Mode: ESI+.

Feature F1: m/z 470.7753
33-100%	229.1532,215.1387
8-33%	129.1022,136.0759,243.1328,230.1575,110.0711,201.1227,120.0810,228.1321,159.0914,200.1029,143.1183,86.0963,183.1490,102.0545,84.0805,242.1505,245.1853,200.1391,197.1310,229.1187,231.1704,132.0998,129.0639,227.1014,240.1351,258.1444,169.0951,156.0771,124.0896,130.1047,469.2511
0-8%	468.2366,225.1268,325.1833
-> Low-mass fragments fit 159.0914 C10H11N2+, 129.1022 C6H13N2O+, 120.0810 C8H10N+, 110.0711 C5H8N3+, 102.0545 C4H8NO2+, 86.0963 C5H12N+, 84.0805 C5H10N+. Possible markers: 159.0914 (tryptophan immonium), 120.0810 (phenylalanine immonium), 110.0711 (histidine immonium). Formula: undetermined. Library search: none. Elutes at 3.3 min.

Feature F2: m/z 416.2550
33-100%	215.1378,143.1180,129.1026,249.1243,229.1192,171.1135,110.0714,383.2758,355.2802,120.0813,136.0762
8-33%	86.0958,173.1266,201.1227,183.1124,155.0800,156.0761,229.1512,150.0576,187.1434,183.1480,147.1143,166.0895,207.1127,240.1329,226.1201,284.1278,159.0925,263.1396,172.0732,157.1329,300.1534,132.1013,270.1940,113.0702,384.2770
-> Low-mass fragments fit 157.1329 C8H17N2O+, 156.0761 C6H10N3O2+, 143.1180 C7H15N2O+, 132.1013 C6H14NO2+, 113.0702 C5H9N2O+, 110.0714 C5H8N3+, 86.0958 C5H12N+. Possible markers: 110.0714 (histidine immonium), 86.0958 (leucine or isoleucine immonium). Formula: undetermined. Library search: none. Elutes at 3.3 min.

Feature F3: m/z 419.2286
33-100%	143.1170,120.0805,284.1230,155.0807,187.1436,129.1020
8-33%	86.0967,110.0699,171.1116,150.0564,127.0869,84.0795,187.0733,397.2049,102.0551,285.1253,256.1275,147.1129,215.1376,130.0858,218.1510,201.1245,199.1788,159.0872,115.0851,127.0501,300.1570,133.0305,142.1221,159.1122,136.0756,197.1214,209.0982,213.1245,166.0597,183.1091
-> Low-mass fragments fit 159.1122 C7H15N2O2+, 155.0807 C7H11N2O2+, 147.1129 C6H15N2O2+, 142.1221 C8H16NO+, 136.0756 C8H10NO+, 130.0858 C6H12NO2+, 129.1020 C6H13N2O+, 127.0501 C5H7N2O2+, 120.0805 C8H10N+, 102.0551 C4H8NO2+, 86.0967 C5H12N+. Possible markers: 120.0805 (phenylalanine immonium), 86.0967 (leucine or isoleucine immonium). Formula: undetermined. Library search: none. Elutes at 3.3 min.

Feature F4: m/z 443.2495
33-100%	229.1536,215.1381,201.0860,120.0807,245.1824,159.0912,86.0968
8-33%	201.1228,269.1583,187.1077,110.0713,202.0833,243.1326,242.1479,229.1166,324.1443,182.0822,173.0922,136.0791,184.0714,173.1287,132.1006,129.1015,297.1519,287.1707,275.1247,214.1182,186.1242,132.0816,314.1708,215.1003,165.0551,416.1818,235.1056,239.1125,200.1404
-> Low-mass fragments fit 173.0922 C7H13N2O3+, 159.0912 C10H11N2+, 129.1015 C6H13N2O+, 120.0807 C8H10N+, 110.0713 C5H8N3+. Possible markers: 159.0912 (tryptophan immonium), 120.0807 (phenylalanine immonium), 110.0713 (histidine immonium). Formula: undetermined. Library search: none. Elutes at 3.4 min.

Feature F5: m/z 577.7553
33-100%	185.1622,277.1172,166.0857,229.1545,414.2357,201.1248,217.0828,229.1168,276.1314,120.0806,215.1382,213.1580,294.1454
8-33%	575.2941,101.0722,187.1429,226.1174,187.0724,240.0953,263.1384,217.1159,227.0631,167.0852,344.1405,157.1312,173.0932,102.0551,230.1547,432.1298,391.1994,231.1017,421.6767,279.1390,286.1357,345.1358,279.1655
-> Low-mass fragments fit 120.0806 C8H10N+, 102.0551 C4H8NO2+. Possible markers: 120.0806 (phenylalanine immonium). Formula: undetermined. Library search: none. Elutes at 3.4 min.

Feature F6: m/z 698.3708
33-100%	244.0917 [C9H14N3O5+],698.3719 [C31H52N7O11+ precursor],252.1319,155.0816 [C7H11N2O2+],357.1736 [C14H29O10+],215.1380 [C10H19N2O3+],216.0966 [C8H14N3O4+]
8-33%	323.2068 [C16H27N4O3+],497.2306 [C18H35N5O11+•],493.1985 [C18H31N5O11+•],352.1970 [C16H26N5O4+],351.2008,127.0861 [C6H11N2O+],226.0813 [C9H12N3O4+],438.2330,110.0699,358.1774,229.1542 [C11H21N2O3+],356.1450,564.2374,201.1202,641.3470 [C29H49N6O10+],567.2767,696.3547,267.1070 [C10H19O8+],271.1751 [C12H23N4O3+],514.2585,243.1340,129.1034,424.1456 [C17H22N5O8+],696.4200,465.2036 [C17H31N5O10+•],498.2424 [C23H36N3O9+],329.1813 [C14H25N4O5+],183.1475,227.1028
-> Best ion formula, uncertain: C31H52N7O11+. This scan alone may not settle the call. Elutes at 3.4 min.

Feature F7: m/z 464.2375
33-100%	166.0860 [C9H12NO2+],120.0814 [C8H10N+],277.1161,215.1366,187.1451,217.0791,136.0762 [C8H10NO+],231.1094,86.0967 [C5H12N+],129.1018 [C6H13N2O+],207.1113 [C11H15N2O2+],143.1155,132.1007 [C6H14NO2+],201.1223 [C9H17N2O3+],171.1126 [C8H15N2O2+],244.0924 [C9H14N3O5+]
8-33%	263.1357,229.1519,245.1861 [C12H25N2O3+],173.1289 [C8H17N2O2+],279.1349,216.1387,216.1008 [C13H14NO2+],227.1036,157.1321 [C8H17N2O+],189.1245 [C11H15N3+•],215.1027 [C9H15N2O4+],110.0705 [C5H8N3+],84.0450 [C4H6NO+],249.1243,265.1566 [C17H19N3+•],84.0808 [C5H10N+],187.1068 [C8H15N2O3+],201.0828,221.0975,270.1067 [C11H16N3O5+]
-> Best ion formula, uncertain: C23H34N3O7+. Elutes at 3.4 min.

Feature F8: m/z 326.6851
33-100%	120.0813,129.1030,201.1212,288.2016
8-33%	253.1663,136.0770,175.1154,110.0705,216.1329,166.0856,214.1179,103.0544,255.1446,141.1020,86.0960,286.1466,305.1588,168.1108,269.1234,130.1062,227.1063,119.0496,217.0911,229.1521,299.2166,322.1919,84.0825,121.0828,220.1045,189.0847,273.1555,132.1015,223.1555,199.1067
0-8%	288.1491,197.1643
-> Low-mass fragments fit 110.0705 C5H8N3+, 103.0544 C8H7+, 86.0960 C5H12N+. Possible markers: 110.0705 (histidine immonium). Formula: undetermined. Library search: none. Elutes at 3.4 min.

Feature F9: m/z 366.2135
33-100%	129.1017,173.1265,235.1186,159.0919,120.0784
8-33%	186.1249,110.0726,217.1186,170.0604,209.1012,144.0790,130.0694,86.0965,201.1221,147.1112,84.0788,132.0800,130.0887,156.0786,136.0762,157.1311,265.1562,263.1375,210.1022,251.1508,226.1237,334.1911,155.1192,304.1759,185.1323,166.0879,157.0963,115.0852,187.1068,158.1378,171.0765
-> Low-mass fragments fit 171.0765 C7H11N2O3+, 132.0800 C9H10N+, 129.1017 C6H13N2O+, 86.0965 C5H12N+. Possible markers: 86.0965 (leucine or isoleucine immonium). Formula: undetermined. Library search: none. Elutes at 3.4 min.

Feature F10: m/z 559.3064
33-100%	201.1228 [C9H17N2O3+]
8-33%	229.1187 [C11H13N6+],199.0909,356.1255,357.1747 [C15H25N4O6+],197.1265 [C8H15N5O+•],427.1651,202.1252,215.1370,227.0842 [C18H11+],86.0954 [C5H12N+],120.0796 [C8H10N+],227.0974 [C5H15N4O6+],129.1013 [C6H13N2O+],214.1546 [C10H20N3O2+],101.0699 [C4H9N2O+]
0-8%	243.1308,313.1871 [C14H25N4O4+],298.1399,300.1220 [C17H18NO4+],173.1265,200.1372,229.1510,314.1750,136.0747 [C8H10NO+],328.1311,102.0557,185.0934,228.1318,246.1402,156.0494 [C3H10NO6+],297.1499 [C8H21N6O6+],173.0918 [C7H13N2O3+],183.1121 [C9H15N2O2+],189.0867 [C7H13N2O4+],225.1239
-> Best ion formula, uncertain: C24H43N6O9+. This scan alone may not settle the call. Elutes at 3.4 min.

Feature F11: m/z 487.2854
33-100%	243.1073 [C9H15N4O4+],201.1221 [C9H17N2O3+],132.0753,226.0813 [C9H12N3O4+],243.1338,244.0910 [C7H12N6O4+•],129.1017 [C6H13N2O+],209.0552 [C9H9N2O4+],120.0819,197.1271 [C10H17N2O2+],215.1383 [C10H19N2O3+]
8-33%	86.0958 [C5H12N+],181.0615,245.0778 [C10H9N6O2+],110.0704 [C5H8N3+],356.1930,101.0707 [C4H9N2O+],133.0601 [C4H9N2O3+],217.0791 [C6H11N5O4+•],188.0696 [C11H10NO2+],143.1165,183.1127 [C9H15N2O2+],293.1562 [C9H21N6O5+],245.1859 [C12H25N2O3+],242.1482 [C9H18N6O2+•],102.0556 [C4H8NO2+],198.0876 [C8H12N3O3+],197.1072 [C13H13N2+],312.1537 [C14H22N3O5+],339.1654 [C15H23N4O5+],215.1120,199.1786,280.1278 [C13H18N3O4+],294.1447 [C14H20N3O4+],184.0684,199.0715
-> Best ion formula, uncertain: C21H39N6O7+. Elutes at 3.4 min.

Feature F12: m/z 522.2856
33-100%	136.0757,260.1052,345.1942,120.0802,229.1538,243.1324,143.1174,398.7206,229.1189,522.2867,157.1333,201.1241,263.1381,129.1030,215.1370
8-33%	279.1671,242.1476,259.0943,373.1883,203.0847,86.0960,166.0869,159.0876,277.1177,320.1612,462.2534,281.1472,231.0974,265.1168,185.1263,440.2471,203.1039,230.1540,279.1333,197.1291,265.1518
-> Low-mass fragments fit 157.1333 C8H17N2O+, 143.1174 C7H15N2O+, 136.0757 C8H10NO+, 120.0802 C8H10N+, 86.0960 C5H12N+. Possible markers: 136.0757 (tyrosine immonium), 120.0802 (phenylalanine immonium), 86.0960 (leucine or isoleucine immonium). Formula: undetermined. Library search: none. Elutes at 3.4 min.

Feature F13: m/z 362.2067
33-100%	120.0805 [C8H10N+],201.1226 [C9H17N2O3+],110.0711 [C5H8N3+],215.1373
8-33%	156.1011 [C8H14NO2+],103.0534 [C8H7+],86.0956 [C5H12N+],141.1000,129.1042,136.0730,138.0921,155.0805 [C7H11N2O2+],169.1350,121.0819,202.1259
0-8%	102.0540 [C4H8NO2+],185.0975,132.0823,84.0809 [C5H10N+],112.0869 [C5H10N3+],170.0634,110.0919,166.0828,84.0447 [C4H6NO+],130.0650 [C9H8N+],124.0740,96.0858,119.0689,192.1156,216.1416,142.1065,113.0712 [C5H9N2O+],157.1054,155.1179 [C8H15N2O+],156.0752,100.0366
-> Ion formula C19H28N3O4+; adduct and structure open. This scan alone may not settle the call. Elutes at 3.4 min.

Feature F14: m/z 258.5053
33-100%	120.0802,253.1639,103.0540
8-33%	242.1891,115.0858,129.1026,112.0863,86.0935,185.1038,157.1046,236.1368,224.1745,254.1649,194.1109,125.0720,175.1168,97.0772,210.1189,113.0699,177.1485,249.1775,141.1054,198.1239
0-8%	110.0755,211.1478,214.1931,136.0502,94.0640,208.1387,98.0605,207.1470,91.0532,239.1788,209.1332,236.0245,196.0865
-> Formula: undetermined. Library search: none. Elutes at 3.4 min.

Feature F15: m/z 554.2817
33-100%	173.1277 [C8H17N2O2+],201.1233 [C9H17N2O3+],120.0809 [C8H10N+],267.1327 [C13H19N2O4+],166.0859 [C9H12NO2+]
8-33%	318.1436 [C16H20N3O4+],129.1024 [C6H13N2O+],189.0859 [C7H13N2O4+],161.0910 [C6H13N2O3+],147.1123 [C6H15N2O2+],143.0831,136.0736,143.1172 [C7H15N2O+],270.1438 [C12H20N3O4+],171.0749 [C5H9N5O2+•],102.0557,183.1468,174.1274 [C12H16N+],227.1012 [C10H15N2O4+],212.1027 [C9H14N3O3+],116.0708 [C5H10NO2+],86.0965 [C5H12N+],202.1289,183.1131 [C9H15N2O2+],468.3666,155.0811 [C7H11N2O2+],496.3560,475.2208,141.0993,284.1214,356.1264,326.1741 [C20H24NO3+],340.1866 [C16H26N3O5+],277.1154,254.1495 [C12H20N3O3+],319.1504
-> C25H40N5O9+; most likely C25H39N5O9 as [M+H]+. No structure assigned. Elutes at 3.4 min.

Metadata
Sample origin: Homo sapiens
Mass spectrometer: maXis
Method: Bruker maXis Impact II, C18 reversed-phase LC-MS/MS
Clinical group: cystic fibrosis
Material: sputum
Extract: ethyl acetate and methanol
Study: Longitudinal CF Sputum Samples
Keywords: Cystic Fibrosis
Accession: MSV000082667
